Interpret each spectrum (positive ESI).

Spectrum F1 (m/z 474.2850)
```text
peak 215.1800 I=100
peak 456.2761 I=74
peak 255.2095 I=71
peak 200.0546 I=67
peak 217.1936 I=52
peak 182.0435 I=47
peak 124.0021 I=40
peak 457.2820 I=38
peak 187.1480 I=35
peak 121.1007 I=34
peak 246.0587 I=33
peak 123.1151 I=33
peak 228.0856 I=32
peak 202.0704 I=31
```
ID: C27H40NO6+; most likely C27H39NO6 as [M+H]+. No structure assigned. Retention 5.7 min.
Annotated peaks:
121.1007 C9H13+
182.0435 C8H8NO4+
187.1480 C14H19+
200.0546 C8H10NO5+
202.0704 C8H12NO5+
217.1936 C16H25+
228.0856 C10H14NO5+
255.2095 C19H27+
457.2820 C27H39NO5+•

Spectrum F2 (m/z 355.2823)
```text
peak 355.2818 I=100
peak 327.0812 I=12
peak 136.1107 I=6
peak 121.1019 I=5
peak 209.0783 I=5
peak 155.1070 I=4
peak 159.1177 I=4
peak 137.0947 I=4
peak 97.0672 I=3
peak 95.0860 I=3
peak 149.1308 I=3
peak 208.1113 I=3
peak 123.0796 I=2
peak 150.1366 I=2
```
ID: Tentative composition C21H39O4+. This scan alone may not settle the call. Retention 5.6 min.

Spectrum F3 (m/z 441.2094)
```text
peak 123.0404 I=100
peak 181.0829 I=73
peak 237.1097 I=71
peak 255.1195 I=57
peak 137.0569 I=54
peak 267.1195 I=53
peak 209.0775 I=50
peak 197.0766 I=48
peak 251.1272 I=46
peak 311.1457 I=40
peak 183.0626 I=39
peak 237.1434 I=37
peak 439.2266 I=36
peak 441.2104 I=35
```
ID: Tentative composition C22H33O9+. This scan alone may not settle the call. Some main peaks are unassigned, so the spectrum may be mixed. Retention 7.1 min.

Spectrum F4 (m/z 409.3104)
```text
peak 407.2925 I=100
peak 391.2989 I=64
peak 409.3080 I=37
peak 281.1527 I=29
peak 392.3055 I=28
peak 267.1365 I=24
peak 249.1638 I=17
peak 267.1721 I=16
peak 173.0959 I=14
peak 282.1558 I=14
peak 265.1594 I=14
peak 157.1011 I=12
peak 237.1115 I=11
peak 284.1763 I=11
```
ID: Tentative composition C28H41O2+. Retention 6.3 min.
Annotated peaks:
157.1011 C12H13+
173.0959 C12H13O+
249.1638 C19H21+
267.1365 C18H19O2+
267.1721 C19H23O+
281.1527 C19H21O2+
284.1763 C19H24O2+•
391.2989 C28H39O+ (H2O lost)
392.3055 C28H40O+•
409.3080 precursor

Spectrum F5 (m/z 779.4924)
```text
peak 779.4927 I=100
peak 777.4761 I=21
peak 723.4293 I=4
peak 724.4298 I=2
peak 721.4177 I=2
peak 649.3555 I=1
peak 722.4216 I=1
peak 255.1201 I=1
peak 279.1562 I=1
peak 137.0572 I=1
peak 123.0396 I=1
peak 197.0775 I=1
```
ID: Tentative composition C43H71O12+. This ion alone may not settle the call. Retention 7.0 min.

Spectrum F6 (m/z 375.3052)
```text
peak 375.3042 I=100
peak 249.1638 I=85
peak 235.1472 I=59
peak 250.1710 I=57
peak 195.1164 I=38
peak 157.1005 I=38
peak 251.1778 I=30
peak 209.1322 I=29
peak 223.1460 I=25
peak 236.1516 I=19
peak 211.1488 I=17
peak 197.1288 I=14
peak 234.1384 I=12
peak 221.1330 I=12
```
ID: Tentative composition C28H39+. This ion alone may not settle the call. Retention 6.5 min.
Annotated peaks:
157.1005 C12H13+
195.1164 C15H15+
209.1322 C16H17+
234.1384 C18H18+•
235.1472 C18H19+
249.1638 C19H21+
250.1710 C19H22+•
251.1778 C19H23+
375.3042 precursor

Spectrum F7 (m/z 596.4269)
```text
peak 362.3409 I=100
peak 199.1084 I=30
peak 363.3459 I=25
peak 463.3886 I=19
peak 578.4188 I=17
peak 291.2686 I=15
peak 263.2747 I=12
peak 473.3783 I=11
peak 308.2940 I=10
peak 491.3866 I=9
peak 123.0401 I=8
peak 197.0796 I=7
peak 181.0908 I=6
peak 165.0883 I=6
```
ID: Tentative composition C32H58N3O7+. Retention 5.4 min.
Possible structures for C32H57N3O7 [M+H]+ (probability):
Stevastelin E3, C=C1NC(=O)C(C(C)O)NC(=O)C(C(C)C)NC(=O)C(C)C(C(C)C(O)CCCCCCCCCCCCC)OC1=O: 0.21
something else: 0.79
Annotated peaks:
197.0796 C10H13O4+
308.2940 C20H38NO+
362.3409 C24H44NO+
463.3886 C28H51N2O3+

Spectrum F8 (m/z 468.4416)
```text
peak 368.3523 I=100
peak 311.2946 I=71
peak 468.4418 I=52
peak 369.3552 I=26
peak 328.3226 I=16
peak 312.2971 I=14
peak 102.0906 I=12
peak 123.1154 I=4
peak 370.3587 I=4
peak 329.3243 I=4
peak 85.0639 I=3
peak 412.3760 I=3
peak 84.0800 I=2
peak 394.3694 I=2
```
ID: Tentatively CCCCCCCCCCCCCCCCCC(=O)OCCN1C(C)(C)CC(O)CC1(C)C or a related isomer (C29H57NO3, [M+H]+). Class: Fatty Acyls. Retention 5.5 min.
Possible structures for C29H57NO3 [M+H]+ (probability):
CCCCCCCCCCCCCCCCCC(=O)OCCN1C(C)(C)CC(O)CC1(C)C: 0.63
something else: 0.37
Annotated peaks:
102.0906 C5H12NO+
123.1154 C9H15+
311.2946 C20H39O2+
368.3523 C23H46NO2+
468.4418 precursor

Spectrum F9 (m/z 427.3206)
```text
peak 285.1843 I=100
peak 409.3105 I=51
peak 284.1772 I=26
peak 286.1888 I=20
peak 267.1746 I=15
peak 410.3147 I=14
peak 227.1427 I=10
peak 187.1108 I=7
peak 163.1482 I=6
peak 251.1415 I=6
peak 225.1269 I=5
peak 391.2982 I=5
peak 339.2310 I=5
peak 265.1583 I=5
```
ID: C28H43O3+; most likely C28H42O3 as [M+H]+. No structure assigned. Retention 5.9 min.
Possible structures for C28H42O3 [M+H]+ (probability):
3beta,14beta-dihydroxyergosta-5,8,22-trien-7-one, CC(C)C(C)C=CC(C)C1CCC2(O)C3=C(CCC12C)C1(C)CCC(O)CC1=CC3=O: 0.06
CC(C)C(C)C=CC(C)C1CC(O)C2C3=C(CCC12C)C1(C)CCC(O)CC1=CC3=O (in silico): 0.05
CC(C)C(C)C=CC(C)C1(O)CCC2C3=C(CCC21C)C1(C)CCC(O)CC1=CC3=O (in silico): 0.03
something else: 0.86
Annotated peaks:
163.1482 C12H19+
187.1108 C13H15O+
225.1269 C16H17O+
227.1427 C16H19O+
284.1772 C19H24O2+•
285.1843 C19H25O2+
339.2310 C23H31O2+ (C5H12O lost)
391.2982 C28H39O+ (2 H2O lost)

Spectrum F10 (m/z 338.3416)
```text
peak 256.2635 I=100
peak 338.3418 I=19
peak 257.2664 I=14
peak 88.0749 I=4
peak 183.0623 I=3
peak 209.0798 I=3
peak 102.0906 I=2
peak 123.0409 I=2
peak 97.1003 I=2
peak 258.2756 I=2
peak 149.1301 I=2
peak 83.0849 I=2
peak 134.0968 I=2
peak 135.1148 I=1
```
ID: C22H44NO+; most likely C22H43NO as [M+H]+. No structure assigned. This scan alone may not settle the call. Retention 6.7 min.
Annotated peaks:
256.2635 C16H34NO+ (C6H10 lost)
338.3418 precursor

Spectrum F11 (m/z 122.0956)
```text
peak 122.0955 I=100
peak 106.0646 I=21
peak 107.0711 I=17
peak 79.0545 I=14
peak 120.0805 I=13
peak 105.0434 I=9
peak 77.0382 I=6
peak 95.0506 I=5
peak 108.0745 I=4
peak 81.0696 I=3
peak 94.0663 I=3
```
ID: C8H12N+; most likely C8H11N as [M+H]+. No structure assigned. Retention 7.1 min.

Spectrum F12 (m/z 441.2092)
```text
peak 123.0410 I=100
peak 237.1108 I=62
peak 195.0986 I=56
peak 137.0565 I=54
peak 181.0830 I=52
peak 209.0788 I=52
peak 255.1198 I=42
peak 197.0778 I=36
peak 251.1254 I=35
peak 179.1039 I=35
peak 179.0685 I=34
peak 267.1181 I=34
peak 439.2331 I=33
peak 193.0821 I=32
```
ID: C20H34NaO9+; most likely C20H34O9 as [M+Na]+. No structure assigned. This scan alone may not settle the call. Retention 7.0 min.
Annotated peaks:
137.0565 C6H10NaO2+
179.1039 C9H16NaO2+
181.0830 C8H14NaO3+
193.0821 C9H14NaO3+
195.0986 C9H16NaO3+
197.0778 C8H14NaO4+
237.1108 C13H17O4+
251.1254 C12H20NaO4+
255.1198 C11H20NaO5+
267.1181 C12H20NaO5+

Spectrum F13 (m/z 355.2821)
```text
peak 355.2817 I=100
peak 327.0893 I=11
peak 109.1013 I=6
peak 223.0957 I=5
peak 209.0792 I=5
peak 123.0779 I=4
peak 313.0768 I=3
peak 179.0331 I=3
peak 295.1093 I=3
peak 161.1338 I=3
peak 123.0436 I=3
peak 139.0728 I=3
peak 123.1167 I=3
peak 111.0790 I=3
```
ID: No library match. Formula: undetermined. Low-mass fragments fit 123.1167 C9H15+, 109.1013 C8H13+. Retention 5.7 min.

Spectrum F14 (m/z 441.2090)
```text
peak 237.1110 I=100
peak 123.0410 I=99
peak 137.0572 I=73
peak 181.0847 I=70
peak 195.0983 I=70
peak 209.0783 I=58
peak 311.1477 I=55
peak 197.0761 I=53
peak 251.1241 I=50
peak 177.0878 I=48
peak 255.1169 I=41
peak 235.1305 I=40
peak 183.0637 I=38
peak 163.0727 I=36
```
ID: C20H34NaO9+; most likely C20H34O9 as [M+Na]+. No structure assigned. This scan alone may not settle the call. Retention 6.7 min.
Annotated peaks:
137.0572 C6H10NaO2+
163.0727 C8H12NaO2+
177.0878 C9H14NaO2+
181.0847 C10H13O3+
183.0637 C9H11O4+
195.0983 C9H16NaO3+
209.0783 C9H14NaO4+
235.1305 C12H20NaO3+
237.1110 C13H17O4+
251.1241 C12H20NaO4+
311.1477 C16H23O6+

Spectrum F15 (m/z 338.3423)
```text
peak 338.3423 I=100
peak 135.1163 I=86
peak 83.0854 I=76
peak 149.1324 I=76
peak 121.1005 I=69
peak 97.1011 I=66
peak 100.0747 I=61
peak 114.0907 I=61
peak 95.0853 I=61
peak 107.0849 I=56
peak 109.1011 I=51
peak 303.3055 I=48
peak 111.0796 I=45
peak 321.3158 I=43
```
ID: A weak lead: FA 22:1 amide, C22H43NO, [M+H]+. Retention 6.8 min.
Annotated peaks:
83.0854 C6H11+
95.0853 C7H11+
97.1011 C7H13+
100.0747 C5H10NO+
107.0849 C8H11+
109.1011 C8H13+
111.0796 C7H11O+
114.0907 C6H12NO+
121.1005 C9H13+
135.1163 C10H15+
149.1324 C11H17+
338.3423 precursor

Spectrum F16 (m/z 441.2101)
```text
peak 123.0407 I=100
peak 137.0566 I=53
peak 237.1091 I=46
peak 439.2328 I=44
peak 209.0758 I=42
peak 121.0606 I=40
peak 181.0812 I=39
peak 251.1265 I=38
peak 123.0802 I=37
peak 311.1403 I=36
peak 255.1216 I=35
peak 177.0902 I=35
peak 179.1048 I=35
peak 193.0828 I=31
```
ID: C20H34NaO9+; most likely C20H34O9 as [M+Na]+. No structure assigned. Retention 6.5 min.
Annotated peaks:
123.0802 C8H11O+
137.0566 C6H10NaO2+
177.0902 C11H13O2+
193.0828 C9H14NaO3+
237.1091 C11H18NaO4+
251.1265 C14H19O4+
255.1216 C13H19O5+

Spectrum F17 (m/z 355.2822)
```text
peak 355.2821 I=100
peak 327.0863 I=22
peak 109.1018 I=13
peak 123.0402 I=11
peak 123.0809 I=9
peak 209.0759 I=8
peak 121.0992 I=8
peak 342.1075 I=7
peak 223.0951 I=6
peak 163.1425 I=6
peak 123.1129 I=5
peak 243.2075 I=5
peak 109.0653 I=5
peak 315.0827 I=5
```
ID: Tentative composition C21H39O4+. This scan alone may not settle the call. Retention 5.6 min.

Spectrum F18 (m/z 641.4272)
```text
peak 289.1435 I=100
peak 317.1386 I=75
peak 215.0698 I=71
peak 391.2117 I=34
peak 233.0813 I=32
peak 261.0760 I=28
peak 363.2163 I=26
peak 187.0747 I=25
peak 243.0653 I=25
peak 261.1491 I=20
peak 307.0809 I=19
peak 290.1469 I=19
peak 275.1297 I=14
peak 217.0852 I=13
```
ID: Tentative composition C35H61O10+. This ion alone may not settle the call. Retention 6.8 min.

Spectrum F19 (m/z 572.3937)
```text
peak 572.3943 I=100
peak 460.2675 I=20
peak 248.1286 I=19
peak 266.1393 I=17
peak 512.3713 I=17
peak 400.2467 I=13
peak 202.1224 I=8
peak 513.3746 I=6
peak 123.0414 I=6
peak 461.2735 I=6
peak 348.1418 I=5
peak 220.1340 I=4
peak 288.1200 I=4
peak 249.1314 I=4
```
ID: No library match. Formula: undetermined. Neutral losses: C2H4O2 to 512.3713. Retention 6.8 min.

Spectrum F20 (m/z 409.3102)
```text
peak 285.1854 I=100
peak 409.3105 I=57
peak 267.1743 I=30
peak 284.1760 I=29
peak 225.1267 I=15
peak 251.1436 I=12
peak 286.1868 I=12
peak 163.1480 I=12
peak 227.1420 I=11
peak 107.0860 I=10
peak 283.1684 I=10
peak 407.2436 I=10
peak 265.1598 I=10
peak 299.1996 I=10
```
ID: C28H41O2+; most likely C28H40O2 as [M+H]+. No structure assigned. Retention 5.9 min.

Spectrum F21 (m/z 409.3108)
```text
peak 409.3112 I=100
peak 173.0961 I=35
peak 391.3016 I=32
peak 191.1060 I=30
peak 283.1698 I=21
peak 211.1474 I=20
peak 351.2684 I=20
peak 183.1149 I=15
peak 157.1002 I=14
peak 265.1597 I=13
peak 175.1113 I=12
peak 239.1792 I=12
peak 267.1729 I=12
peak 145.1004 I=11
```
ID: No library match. Formula: undetermined. Low-mass fragments fit 157.1002 C12H13+, 145.1004 C11H13+. Retention 6.4 min.

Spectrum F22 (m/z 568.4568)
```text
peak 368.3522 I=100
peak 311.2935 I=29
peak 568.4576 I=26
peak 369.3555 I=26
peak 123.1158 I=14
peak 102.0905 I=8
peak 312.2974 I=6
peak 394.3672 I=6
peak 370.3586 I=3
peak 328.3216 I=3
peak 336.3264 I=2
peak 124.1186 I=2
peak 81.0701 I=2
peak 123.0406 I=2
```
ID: C33H62NO6+; most likely C33H61NO6 as [M+H]+. No structure assigned. Retention 5.6 min.
Possible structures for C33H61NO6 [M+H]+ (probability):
CCCCCCCCCCCCCCCCCC(=O)OCCN1C(C)(C)CC(OC(=O)CCC(=O)O)CC1(C)C (in silico): 0.21
something else: 0.79
Annotated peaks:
102.0905 C5H12NO+
123.1158 C9H15+
311.2935 C20H39O2+
368.3522 C23H46NO2+
394.3672 C25H48NO2+
568.4576 precursor

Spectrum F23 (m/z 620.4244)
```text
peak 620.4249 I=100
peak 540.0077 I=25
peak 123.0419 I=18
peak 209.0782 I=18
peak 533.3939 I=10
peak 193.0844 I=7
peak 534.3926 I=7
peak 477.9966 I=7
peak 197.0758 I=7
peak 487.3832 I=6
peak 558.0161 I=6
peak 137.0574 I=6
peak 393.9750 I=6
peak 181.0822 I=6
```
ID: Tentative composition C32H59N3NaO7+. This scan alone may not settle the call. Retention 6.1 min.
Annotated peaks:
137.0574 C6H10NaO2+
181.0822 C8H14NaO3+
193.0844 C11H13O3+
197.0758 C5H13N2O6+
209.0782 C9H14NaO4+
487.3832 C28H52N2NaO3+
533.3939 C31H53N2O5+ (CH6NNaO2 lost)
620.4249 precursor

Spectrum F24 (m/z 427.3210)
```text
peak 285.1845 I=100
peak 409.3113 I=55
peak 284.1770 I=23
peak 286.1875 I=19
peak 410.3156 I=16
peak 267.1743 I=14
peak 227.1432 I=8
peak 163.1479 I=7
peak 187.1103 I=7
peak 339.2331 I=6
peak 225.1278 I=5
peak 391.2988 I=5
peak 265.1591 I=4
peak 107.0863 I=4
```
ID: C28H43O3+; most likely C28H42O3 as [M+H]+. No structure assigned. Class: Steroids and steroid derivatives. Retention 6.0 min.
Possible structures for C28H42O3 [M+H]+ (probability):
3beta,14beta-dihydroxyergosta-5,8,22-trien-7-one, CC(C)C(C)C=CC(C)C1CCC2(O)C3=C(CCC12C)C1(C)CCC(O)CC1=CC3=O: 0.06
CC(C)C(C)C=CC(C)C1CC(O)C2C3=C(CCC12C)C1(C)CCC(O)CC1=CC3=O (in silico): 0.05
CC(C)C(C)C=CC(C)C1(O)CCC2C3=C(CCC21C)C1(C)CCC(O)CC1=CC3=O (in silico): 0.03
something else: 0.86
Annotated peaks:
163.1479 C12H19+
187.1103 C13H15O+
267.1743 C19H23O+
284.1770 C19H24O2+•
285.1845 C19H25O2+
391.2988 C28H39O+ (2 H2O lost)

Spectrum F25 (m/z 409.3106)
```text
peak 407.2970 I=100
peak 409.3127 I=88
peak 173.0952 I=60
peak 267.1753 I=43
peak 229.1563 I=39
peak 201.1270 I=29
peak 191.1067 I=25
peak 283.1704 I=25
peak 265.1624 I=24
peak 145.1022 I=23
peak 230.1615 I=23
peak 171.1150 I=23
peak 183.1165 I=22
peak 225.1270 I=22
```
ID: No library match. Formula: undetermined. Retention 6.2 min.

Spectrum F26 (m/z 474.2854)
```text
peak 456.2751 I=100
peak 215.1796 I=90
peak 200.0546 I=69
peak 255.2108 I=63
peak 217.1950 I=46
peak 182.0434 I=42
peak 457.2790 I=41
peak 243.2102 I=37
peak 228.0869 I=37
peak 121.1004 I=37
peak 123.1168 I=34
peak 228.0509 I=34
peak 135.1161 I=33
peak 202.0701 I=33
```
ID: C27H40NO6+; most likely C27H39NO6 as [M+H]+. No structure assigned. Retention 5.7 min.
Annotated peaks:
121.1004 C9H13+
123.1168 C9H15+
135.1161 C10H15+
182.0434 C8H8NO4+
200.0546 C8H10NO5+
202.0701 C8H12NO5+
217.1950 C16H25+
243.2102 C18H27+
255.2108 C19H27+

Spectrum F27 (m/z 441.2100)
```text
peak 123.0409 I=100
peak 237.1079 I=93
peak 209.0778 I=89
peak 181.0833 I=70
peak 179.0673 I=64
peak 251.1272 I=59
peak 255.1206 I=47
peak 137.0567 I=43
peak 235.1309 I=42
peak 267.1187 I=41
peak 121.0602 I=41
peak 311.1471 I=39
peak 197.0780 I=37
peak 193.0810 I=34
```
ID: C20H34NaO9+; most likely C20H34O9 as [M+Na]+. No structure assigned. This scan alone may not settle the call. Retention 7.0 min.
Annotated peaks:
137.0567 C6H10NaO2+
179.0673 C8H12NaO3+
181.0833 C8H14NaO3+
197.0780 C8H14NaO4+
209.0778 C9H14NaO4+
237.1079 C11H18NaO4+
251.1272 C14H19O4+
255.1206 C13H19O5+
267.1187 C12H20NaO5+
311.1471 C16H23O6+

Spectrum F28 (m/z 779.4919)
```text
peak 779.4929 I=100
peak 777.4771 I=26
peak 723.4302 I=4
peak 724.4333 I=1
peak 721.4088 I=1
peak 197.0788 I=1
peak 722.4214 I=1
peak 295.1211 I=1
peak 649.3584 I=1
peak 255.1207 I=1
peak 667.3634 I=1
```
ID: Tentative composition C43H71O12+. This ion alone may not settle the call. Retention 7.0 min.

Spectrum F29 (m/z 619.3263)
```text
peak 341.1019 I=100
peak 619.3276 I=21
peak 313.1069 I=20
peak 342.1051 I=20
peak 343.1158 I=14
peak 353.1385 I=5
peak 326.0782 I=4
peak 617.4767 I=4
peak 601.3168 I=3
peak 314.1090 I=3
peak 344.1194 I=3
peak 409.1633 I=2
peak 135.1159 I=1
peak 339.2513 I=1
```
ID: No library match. Candidate ion formulas, none certain: C32H52NaO8S+ (92% of fragment height). Retention 6.7 min.

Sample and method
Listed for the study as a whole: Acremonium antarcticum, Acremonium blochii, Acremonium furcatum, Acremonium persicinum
Instrument: impact HD
Preparation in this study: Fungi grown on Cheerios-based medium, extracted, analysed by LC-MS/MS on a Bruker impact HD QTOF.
Study design: Fungal isolates from a culture collection were grown on a Cheerios-based medium and profiled by LC-MS/MS for molecular networking. The runs include many fungal isolates, medium-only Cheerios controls, blanks and pooled QC.
Sample: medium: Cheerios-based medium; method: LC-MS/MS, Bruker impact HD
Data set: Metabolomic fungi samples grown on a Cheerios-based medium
